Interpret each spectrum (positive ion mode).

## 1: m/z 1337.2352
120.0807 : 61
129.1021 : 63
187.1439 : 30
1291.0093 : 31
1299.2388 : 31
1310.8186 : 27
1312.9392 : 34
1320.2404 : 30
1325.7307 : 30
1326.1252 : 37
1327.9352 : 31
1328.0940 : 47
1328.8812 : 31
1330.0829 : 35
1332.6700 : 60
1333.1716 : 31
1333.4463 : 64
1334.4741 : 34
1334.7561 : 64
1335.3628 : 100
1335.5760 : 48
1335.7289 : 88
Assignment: Low-mass fragments fit 129.1021 C6H13N2O+, 120.0807 C8H10N+. Commonly read as 120.0807 (phenylalanine immonium), though other structures fit. No formula scored well. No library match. RT 17.6 min.

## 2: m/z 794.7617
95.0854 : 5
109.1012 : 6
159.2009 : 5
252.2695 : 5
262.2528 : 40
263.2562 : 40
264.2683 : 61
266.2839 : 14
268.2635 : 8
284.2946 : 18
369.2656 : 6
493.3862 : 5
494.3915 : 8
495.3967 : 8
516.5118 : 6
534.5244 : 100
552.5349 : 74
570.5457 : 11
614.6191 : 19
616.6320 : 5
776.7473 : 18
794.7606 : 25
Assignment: Assigned ions: 552.5349 C35H70NO3+, 534.5244 C35H68NO2+. [M+H]+ of C50H99NO5; a weak lead is CCCCCCCCCCCCCCCC(O)C(CO)NC(=O)CC(CCCCCCCCCCCCCC)OC(=O)CCCCCCCCCCCCCC or something close to it. Class: Fatty Acyls. Confidence 0.58. RT 17.1 min.
Chance of each structure for C50H99NO5 [M+H]+: CCCCCCCCCCCCCCCC(O)C(CO)NC(=O)CC(CCCCCCCCCCCCCC)OC(=O)CCCCCCCCCCCCCC 0.58; CCCCCCCCCCCCCCCC(CC(=O)NC(CO)C(O)CCCCCCCCCCCCCC)OC(=O)CCCCCCCCCCCCCC 0.09; other 0.33

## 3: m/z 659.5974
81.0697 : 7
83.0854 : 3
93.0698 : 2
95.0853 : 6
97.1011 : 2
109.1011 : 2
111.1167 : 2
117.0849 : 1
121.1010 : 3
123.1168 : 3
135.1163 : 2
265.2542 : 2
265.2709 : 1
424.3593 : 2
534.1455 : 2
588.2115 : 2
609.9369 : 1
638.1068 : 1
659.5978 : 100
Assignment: Main product ions: 121.1010 C9H13+, 95.0853 C7H11+, 81.0697 C6H9+. Tentative composition C43H79O4+. RT 16.5 min.

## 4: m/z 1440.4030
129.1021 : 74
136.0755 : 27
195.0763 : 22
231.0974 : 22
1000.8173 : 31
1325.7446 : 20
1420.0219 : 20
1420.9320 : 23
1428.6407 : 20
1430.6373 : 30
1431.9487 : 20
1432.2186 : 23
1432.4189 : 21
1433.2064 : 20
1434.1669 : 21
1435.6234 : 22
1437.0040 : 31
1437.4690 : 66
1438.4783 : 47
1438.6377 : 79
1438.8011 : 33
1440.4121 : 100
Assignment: Low-mass fragments fit 136.0755 C8H10NO+, 129.1021 C6H13N2O+. Commonly read as 136.0755 (tyrosine immonium), though other structures fit. No formula scored well. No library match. RT 17.6 min.

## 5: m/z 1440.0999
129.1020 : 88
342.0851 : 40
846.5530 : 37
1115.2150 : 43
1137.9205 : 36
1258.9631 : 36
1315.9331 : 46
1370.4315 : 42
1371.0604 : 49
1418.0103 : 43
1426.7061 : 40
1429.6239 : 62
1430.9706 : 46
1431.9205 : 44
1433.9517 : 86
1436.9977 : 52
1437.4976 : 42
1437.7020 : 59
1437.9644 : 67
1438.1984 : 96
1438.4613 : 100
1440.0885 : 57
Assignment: Low-mass fragments fit 129.1020 C6H13N2O+. No formula scored well. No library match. RT 17.7 min.

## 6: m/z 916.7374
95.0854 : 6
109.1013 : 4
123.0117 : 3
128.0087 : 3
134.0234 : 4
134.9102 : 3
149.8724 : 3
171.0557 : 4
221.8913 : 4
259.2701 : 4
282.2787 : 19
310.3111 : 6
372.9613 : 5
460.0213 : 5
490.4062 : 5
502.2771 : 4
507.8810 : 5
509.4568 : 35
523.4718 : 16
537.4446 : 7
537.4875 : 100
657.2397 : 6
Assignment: Tentative composition C52H103NO9P+. Confidence 0.68. RT 16.7 min.

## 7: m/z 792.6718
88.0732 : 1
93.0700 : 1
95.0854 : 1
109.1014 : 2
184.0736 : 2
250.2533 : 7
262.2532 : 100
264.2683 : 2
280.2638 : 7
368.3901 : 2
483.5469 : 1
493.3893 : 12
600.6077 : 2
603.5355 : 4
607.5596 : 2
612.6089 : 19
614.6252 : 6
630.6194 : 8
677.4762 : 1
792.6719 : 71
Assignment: Main product ions: 493.3893 C30H53O5+, 262.2532 C18H32N+, 250.2533 C17H32N+. A weak lead: HexCer 42:2;O2, C48H91NO8, [M+H-H2O]+. Confidence 0.54. RT 17.1 min.

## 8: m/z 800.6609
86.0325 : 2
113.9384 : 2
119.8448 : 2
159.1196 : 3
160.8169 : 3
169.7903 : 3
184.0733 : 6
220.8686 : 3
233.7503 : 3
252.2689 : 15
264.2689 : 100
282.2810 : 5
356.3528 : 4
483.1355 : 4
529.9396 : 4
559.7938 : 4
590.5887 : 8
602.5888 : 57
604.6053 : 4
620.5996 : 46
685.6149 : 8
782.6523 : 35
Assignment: Assigned ions: 356.3528 C22H46NO2+, 264.2689 C18H34N+, 252.2689 C17H34N+. Likely formula C46H89NO9 ([M+H]+, ion C46H90NO9+). RT 16.4 min.

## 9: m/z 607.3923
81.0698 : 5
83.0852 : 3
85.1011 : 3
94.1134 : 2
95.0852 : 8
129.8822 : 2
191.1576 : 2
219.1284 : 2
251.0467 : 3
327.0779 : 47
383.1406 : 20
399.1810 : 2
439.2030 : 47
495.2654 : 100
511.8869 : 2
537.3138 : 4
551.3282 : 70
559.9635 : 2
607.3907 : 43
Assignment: Losses from the precursor: C4H8 to 551.3282. Fragment formulas: 551.3282 C34H48O4P+, 495.2654 C30H40O4P+. Likely formula C38H55O4P ([M+H]+, ion C38H56O4P+). Confidence 0.84. RT 15.6 min.
Chance of each structure for C38H55O4P [M+H]+: CC(C)(C)c1ccc(OP(=O)(Oc2ccc(C(C)(C)C)cc2C(C)(C)C)Oc2ccc(C(C)(C)C)cc2C(C)(C)C)cc1 (in silico) 0.16; (2-tert-butylphenyl) bis(2,4-ditert-butylphenyl) phosphate, CC(C)(C)c1ccc(OP(=O)(Oc2ccccc2C(C)(C)C)Oc2ccc(C(C)(C)C)cc2C(C)(C)C)c(C(C)(C)C)c1 0.04; other 0.80

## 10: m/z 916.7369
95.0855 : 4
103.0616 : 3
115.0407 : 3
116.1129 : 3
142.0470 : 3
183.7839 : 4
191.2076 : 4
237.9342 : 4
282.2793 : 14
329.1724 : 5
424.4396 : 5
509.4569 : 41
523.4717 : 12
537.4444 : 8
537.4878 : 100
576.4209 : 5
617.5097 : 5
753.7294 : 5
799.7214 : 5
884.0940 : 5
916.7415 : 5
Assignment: Main product ions: 537.4878 C34H65O4+, 509.4569 C32H61O4+. Tentative composition C52H103NO9P+. Confidence 0.68. RT 17.3 min.

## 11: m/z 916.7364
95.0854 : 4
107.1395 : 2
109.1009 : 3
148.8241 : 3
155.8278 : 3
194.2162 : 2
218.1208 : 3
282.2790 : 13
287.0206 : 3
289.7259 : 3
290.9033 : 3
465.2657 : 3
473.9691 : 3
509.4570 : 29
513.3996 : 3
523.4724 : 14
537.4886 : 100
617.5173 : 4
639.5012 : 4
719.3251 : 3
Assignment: Fragments: 537.4886 C34H65O4+, 523.4724 C33H63O4+, 509.4570 C32H61O4+, 282.2790 C18H36NO+. Tentative composition C52H103NO9P+. Confidence 0.68. RT 16.0 min.

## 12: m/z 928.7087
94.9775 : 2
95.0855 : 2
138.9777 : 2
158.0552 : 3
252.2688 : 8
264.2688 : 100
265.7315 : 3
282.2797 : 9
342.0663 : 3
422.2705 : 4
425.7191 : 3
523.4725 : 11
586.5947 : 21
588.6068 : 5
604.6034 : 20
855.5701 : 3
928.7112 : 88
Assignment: Losses from the precursor: C12H20O10 to 604.6034. A weak lead: Hex2Cer 40:1;O2, C52H99NO13, [M+H-H2O]+. Confidence 0.67. RT 17.0 min.

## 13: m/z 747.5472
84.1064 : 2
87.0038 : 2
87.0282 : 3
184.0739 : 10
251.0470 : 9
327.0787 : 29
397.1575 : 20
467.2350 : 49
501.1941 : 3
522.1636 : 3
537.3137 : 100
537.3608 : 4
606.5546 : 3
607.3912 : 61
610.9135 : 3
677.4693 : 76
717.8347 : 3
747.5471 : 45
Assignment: Fragment formulas: 677.4693 C43H66O4P+, 537.3137 C33H46O4P+. Tentative composition C48H76O4P+. Confidence 0.54. RT 15.5 min.
Chance of each structure for C48H75O4P [M+H]+: tris[2,4-bis(2-methylbutan-2-yl)phenyl] phosphate, CCC(C)(C)c1ccc(OP(=O)(Oc2ccc(C(C)(C)CC)cc2C(C)(C)CC)Oc2ccc(C(C)(C)CC)cc2C(C)(C)CC)c(C(C)(C)CC)c1 0.50; other 0.50

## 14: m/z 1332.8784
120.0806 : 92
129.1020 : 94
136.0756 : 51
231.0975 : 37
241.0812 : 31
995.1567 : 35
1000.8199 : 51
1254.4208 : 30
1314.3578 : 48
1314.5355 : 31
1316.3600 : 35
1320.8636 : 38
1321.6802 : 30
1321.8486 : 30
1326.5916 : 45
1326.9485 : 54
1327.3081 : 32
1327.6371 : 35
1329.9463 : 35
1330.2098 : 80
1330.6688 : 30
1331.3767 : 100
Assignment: Low-mass fragments fit 136.0756 C8H10NO+, 129.1020 C6H13N2O+, 120.0806 C8H10N+. Commonly read as 136.0756 (tyrosine immonium), 120.0806 (phenylalanine immonium), though other structures fit. No formula scored well. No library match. RT 17.6 min.

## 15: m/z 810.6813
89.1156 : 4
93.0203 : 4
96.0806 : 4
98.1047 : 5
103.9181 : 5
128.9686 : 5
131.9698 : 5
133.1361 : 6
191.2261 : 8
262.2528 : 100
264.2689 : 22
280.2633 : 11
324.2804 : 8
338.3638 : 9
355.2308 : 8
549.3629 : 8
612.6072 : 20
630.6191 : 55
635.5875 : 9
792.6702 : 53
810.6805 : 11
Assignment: Losses from the precursor: H2O to 792.6702. Assigned ions: 792.6702 C48H90NO7+, 630.6191 C42H80NO2+, 612.6072 C42H78NO+, 280.2633 C18H34NO+, 264.2689 C18H34N+, 262.2528 C18H32N+. Likely the lipid HexCer 42:2;O2 (C48H91NO8, [M+H]+). Confidence 0.86. RT 17.2 min.

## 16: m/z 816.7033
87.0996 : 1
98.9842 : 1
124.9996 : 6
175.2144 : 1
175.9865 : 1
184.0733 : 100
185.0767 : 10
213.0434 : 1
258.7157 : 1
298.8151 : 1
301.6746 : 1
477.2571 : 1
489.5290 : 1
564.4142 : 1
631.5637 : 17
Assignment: [M+H]+ of SM 42:1;O2, C47H95N2O6P. What was isolated is the M+1 isotope of that ion. Confidence 0.91. RT 17.5 min.

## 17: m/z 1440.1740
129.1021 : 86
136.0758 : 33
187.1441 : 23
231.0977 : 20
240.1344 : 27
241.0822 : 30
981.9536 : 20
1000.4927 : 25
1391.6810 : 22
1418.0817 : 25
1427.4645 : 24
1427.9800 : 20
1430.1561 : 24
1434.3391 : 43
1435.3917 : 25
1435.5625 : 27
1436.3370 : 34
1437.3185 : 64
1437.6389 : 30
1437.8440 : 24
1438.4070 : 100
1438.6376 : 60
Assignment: Low-mass fragments fit 136.0758 C8H10NO+, 129.1021 C6H13N2O+. Commonly read as 136.0758 (tyrosine immonium), though other structures fit. No formula scored well. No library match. RT 17.6 min.

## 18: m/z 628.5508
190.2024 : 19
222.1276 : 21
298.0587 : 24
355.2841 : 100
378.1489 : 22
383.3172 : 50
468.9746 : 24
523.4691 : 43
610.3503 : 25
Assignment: Composition C37H74NO6+; not identified further. This scan alone may not settle the call. RT 17.8 min.

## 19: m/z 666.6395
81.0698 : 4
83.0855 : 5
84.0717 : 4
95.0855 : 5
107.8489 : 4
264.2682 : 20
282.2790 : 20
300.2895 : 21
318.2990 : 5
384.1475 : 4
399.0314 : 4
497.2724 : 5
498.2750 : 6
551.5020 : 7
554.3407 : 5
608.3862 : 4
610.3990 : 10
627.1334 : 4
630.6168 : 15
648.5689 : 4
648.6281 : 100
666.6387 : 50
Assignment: Losses from the precursor: H2O to 648.6281, 2 H2O to 630.6168. Fragment formulas: 648.6281 C42H82NO3+, 300.2895 C18H38NO2+, 282.2790 C18H36NO+, 264.2682 C18H34N+. A weak lead: Cer 42:1;O3, C42H83NO4, [M+H]+. Confidence 0.55. RT 15.5 min.

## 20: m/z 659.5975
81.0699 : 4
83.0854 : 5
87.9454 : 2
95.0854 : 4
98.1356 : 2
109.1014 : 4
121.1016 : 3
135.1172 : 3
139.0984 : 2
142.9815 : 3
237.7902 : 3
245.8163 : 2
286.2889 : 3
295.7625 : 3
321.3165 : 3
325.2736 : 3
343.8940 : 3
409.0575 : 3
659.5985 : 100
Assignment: Fragment formulas: 109.1014 C8H13+, 95.0854 C7H11+, 83.0854 C6H11+, 81.0699 C6H9+. Composition C43H79O4+; not identified further. RT 17.6 min.

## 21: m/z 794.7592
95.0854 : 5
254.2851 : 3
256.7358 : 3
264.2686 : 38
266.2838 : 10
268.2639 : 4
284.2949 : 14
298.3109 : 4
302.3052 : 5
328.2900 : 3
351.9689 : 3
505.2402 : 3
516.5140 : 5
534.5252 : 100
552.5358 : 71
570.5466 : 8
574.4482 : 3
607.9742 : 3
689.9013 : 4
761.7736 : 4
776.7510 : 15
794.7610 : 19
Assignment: Main product ions: 552.5358 C35H70NO3+, 534.5252 C35H68NO2+, 264.2686 C18H34N+. [M+H]+ of C50H99NO5; a weak lead is CCCCCCCCCCCCCCCC(O)C(CO)NC(=O)CC(CCCCCCCCCCCCCC)OC(=O)CCCCCCCCCCCCCC or something close to it. Confidence 0.59. RT 15.8 min.
Chance of each structure for C50H99NO5 [M+H]+: CCCCCCCCCCCCCCCC(O)C(CO)NC(=O)CC(CCCCCCCCCCCCCC)OC(=O)CCCCCCCCCCCCCC 0.59; CCCCCCCCCCCCCCCC(CC(=O)NC(CO)C(O)CCCCCCCCCCCCCC)OC(=O)CCCCCCCCCCCCCC 0.09; other 0.32

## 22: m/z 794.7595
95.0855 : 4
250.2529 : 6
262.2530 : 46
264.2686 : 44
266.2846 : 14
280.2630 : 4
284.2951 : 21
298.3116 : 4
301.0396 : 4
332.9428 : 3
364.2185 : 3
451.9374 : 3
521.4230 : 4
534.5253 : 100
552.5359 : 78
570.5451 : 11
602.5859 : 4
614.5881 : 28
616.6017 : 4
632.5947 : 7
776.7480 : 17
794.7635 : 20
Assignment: Losses from the precursor: H2O to 776.7480. Peaks explained: 552.5359 C35H70NO3+, 534.5253 C35H68NO2+. [M+H]+ of C50H99NO5; a weak lead is CCCCCCCCCCCCCCCC(O)C(CO)NC(=O)CC(CCCCCCCCCCCCCC)OC(=O)CCCCCCCCCCCCCC or something close to it. Class: Fatty Acyls. Confidence 0.58. RT 15.3 min.
Chance of each structure for C50H99NO5 [M+H]+: CCCCCCCCCCCCCCCC(O)C(CO)NC(=O)CC(CCCCCCCCCCCCCC)OC(=O)CCCCCCCCCCCCCC 0.58; CCCCCCCCCCCCCCCC(CC(=O)NC(CO)C(O)CCCCCCCCCCCCCC)OC(=O)CCCCCCCCCCCCCC 0.09; other 0.33

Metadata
Instrument: Orbitrap Fusion Lumos
This injection: run type: blank; method: C18 reverse phase, positive ESI, Orbitrap Fusion Lumos
Dataset: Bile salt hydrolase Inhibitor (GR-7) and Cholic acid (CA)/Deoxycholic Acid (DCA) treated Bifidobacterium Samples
Keywords: Bifidobacterium, Bile Acids, GR-7
